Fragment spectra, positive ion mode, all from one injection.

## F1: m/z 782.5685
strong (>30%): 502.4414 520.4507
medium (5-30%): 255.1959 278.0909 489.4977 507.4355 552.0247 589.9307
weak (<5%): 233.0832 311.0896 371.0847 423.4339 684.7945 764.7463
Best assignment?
Tentative composition C44H81NO8P+. It comes off at 79.1 min. CE 35.

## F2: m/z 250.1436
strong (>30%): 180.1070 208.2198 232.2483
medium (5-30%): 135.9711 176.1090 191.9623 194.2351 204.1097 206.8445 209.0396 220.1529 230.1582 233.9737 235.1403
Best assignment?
Tentative composition C14H20NO3+. Much of the strong signal is not assigned to this ion. It comes off at 78.0 min. CE 35.

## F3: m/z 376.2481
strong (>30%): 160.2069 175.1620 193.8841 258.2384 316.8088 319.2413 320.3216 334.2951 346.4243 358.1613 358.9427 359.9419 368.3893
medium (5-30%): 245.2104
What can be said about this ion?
Tentative composition C22H34NO4+. Much of the strong signal is not assigned to this ion. It comes off at 78.8 min. CE 35.

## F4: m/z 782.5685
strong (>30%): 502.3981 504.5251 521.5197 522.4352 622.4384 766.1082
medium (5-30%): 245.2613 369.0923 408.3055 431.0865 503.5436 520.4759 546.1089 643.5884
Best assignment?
Tentative composition C44H81NO8P+. This scan alone may not settle the call. It comes off at 79.0 min. CE 35.

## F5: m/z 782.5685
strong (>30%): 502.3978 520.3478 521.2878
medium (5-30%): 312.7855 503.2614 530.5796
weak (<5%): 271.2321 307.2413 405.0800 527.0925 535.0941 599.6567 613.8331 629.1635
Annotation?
Tentative composition C44H81NO8P+. It comes off at 79.0 min. CE 35.

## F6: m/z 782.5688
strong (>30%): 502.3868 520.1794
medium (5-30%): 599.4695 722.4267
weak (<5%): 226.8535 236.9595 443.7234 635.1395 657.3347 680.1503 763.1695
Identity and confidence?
Tentative composition C44H81NO8P+. It comes off at 77.8 min. CE 35.

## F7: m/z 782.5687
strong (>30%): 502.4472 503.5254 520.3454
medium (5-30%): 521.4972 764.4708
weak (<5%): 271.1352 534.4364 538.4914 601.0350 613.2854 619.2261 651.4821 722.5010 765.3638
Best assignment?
Likely the lipid PC 36:4 (C44H80NO8P, [M+H]+). It comes off at 77.7 min. CE 35.
Fragment ions: 521.4972 C37H63N+• | 502.4472 C29H60NO5+

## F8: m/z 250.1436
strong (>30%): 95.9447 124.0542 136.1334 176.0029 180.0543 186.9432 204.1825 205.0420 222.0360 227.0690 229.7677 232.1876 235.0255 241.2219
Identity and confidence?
Tentative composition C14H20NO3+. Much of the strong signal is not assigned to this ion. It comes off at 78.0 min. CE 35.

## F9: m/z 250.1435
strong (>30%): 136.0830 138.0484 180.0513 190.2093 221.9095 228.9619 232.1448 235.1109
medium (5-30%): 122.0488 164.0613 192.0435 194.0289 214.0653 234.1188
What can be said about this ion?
Tentative composition C14H20NO3+. This scan alone may not settle the call. Much of the strong signal is not assigned to this ion. It comes off at 78.5 min. CE 35.

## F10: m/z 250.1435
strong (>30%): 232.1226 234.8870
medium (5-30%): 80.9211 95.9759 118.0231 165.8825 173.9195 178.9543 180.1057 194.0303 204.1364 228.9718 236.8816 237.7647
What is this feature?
Tentative composition C14H20NO3+. This scan alone may not settle the call. Much of the strong signal is not assigned to this ion. It comes off at 78.4 min. CE 35.

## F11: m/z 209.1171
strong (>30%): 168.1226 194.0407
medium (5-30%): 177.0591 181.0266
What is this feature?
Tentative composition C12H17O3+. Much of the strong signal is not assigned to this ion. It comes off at 77.9 min. CE 35.

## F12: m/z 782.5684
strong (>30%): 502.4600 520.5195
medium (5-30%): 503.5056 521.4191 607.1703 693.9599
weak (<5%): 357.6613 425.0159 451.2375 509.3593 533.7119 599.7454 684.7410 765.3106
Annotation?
Tentative composition C44H81NO8P+. It comes off at 78.7 min. CE 35.
Fragment ions: 521.4191 C32H57O5+ | 509.3593 C26H54O7P+

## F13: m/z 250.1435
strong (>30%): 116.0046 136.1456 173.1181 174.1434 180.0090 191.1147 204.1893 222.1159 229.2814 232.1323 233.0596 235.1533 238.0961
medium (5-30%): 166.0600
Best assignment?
Tentative composition C14H20NO3+. Much of the strong signal is not assigned to this ion. It comes off at 78.5 min. CE 35.

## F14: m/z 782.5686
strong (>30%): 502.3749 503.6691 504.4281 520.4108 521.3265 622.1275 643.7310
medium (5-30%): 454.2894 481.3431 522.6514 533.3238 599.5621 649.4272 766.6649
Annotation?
Tentative composition C44H81NO8P+. It comes off at 79.4 min. CE 35.

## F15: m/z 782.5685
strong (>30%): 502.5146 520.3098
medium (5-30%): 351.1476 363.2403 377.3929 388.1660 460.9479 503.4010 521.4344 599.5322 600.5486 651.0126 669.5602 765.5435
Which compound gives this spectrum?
Tentative composition C44H81NO8P+. This scan alone may not settle the call. It comes off at 79.1 min. CE 35.

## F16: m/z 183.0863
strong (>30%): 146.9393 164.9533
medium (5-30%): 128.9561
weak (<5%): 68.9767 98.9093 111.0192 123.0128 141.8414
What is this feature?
Tentative composition C6H15O6+. Much of the strong signal is not assigned to this ion. It comes off at 79.0 min. CE 35.

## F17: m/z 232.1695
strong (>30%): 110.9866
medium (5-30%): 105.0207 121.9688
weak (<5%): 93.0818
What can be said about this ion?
Tentative composition C15H22NO+. Much of the strong signal is not assigned to this ion. It comes off at 79.3 min. CE 35.

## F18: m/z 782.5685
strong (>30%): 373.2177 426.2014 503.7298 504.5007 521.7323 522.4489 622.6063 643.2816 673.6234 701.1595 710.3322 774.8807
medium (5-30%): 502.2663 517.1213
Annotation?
Tentative composition C44H81NO8P+. Much of the strong signal is not assigned to this ion. It comes off at 79.0 min. CE 35.

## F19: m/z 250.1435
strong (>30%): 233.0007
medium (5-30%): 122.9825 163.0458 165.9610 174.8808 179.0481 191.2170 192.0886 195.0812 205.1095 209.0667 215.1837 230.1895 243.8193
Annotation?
Tentative composition C14H20NO3+. Much of the strong signal is not assigned to this ion. It comes off at 78.1 min. CE 35.

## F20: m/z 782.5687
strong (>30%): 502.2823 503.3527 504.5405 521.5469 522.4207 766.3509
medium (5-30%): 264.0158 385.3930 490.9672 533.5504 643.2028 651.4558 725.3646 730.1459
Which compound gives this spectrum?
Likely the lipid PC 36:4 (C44H80NO8P, [M+H]+). It comes off at 77.7 min. CE 35.

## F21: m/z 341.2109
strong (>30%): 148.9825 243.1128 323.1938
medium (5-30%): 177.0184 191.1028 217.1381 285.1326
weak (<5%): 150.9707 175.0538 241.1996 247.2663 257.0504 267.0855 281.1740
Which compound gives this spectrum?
Tentative composition C22H29O3+. Much of the strong signal is not assigned to this ion. It comes off at 79.2 min. CE 35.

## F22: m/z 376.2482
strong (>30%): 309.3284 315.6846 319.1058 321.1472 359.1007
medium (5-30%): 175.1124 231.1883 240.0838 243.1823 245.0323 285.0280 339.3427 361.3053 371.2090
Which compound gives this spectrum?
Tentative composition C22H34NO4+. Much of the strong signal is not assigned to this ion. It comes off at 79.0 min. CE 35.

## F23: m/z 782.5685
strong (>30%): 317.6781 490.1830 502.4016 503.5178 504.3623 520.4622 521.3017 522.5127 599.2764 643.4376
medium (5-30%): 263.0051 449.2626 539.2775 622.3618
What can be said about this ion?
Tentatively the lipid PC 36:4 (C44H80NO8P, [M+H]+). It comes off at 79.1 min. CE 35.

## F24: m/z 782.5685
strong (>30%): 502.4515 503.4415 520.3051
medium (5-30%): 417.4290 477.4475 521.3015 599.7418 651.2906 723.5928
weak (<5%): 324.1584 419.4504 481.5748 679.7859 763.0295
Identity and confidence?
Tentatively the lipid PC 36:4 (C44H80NO8P, [M+H]+). This scan alone may not settle the call. It comes off at 79.1 min. CE 35.
Fragment ions: 520.3051 C25H47NO8P+ | 477.4475 C35H57+

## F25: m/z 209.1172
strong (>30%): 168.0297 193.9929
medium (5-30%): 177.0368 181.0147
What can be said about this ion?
Tentative composition C12H17O3+. Much of the strong signal is not assigned to this ion. It comes off at 77.9 min. CE 35.

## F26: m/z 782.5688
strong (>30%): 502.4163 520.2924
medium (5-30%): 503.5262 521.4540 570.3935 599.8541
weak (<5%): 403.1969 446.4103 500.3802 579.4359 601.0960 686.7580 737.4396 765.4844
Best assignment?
Tentatively the lipid PC 36:4 (C44H80NO8P, [M+H]+). This scan alone may not settle the call. It comes off at 77.8 min. CE 35.
Fragment ions: 570.3935 C31H57NO6P+

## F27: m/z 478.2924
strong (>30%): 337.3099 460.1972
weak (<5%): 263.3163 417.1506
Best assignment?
Tentative composition C23H45NO7P+. This scan alone may not settle the call. Much of the strong signal is not assigned to this ion. It comes off at 79.4 min. CE 35.

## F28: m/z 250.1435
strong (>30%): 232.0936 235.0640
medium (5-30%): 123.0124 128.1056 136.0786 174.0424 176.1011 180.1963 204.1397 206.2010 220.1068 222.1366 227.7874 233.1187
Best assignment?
Tentative composition C14H20NO3+. This scan alone may not settle the call. Much of the strong signal is not assigned to this ion. It comes off at 77.9 min. CE 35.

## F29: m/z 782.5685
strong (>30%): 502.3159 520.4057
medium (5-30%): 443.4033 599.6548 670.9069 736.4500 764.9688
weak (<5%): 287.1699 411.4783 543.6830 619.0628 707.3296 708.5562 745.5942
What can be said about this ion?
Tentative composition C44H81NO8P+. Much of the strong signal is not assigned to this ion. It comes off at 79.1 min. CE 35.

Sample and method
Listed for the study as a whole: Petroselinum crispum, blank sample
MS platform: LTQ-FT (Thermo Fisher Scientific)
Sample: cultivar: Paramount; organism: Petroselinum crispum; treatment: greenhouse grown, 34S labeled; tissue: shoot
Project: LC-MS analysis of parsley
Repository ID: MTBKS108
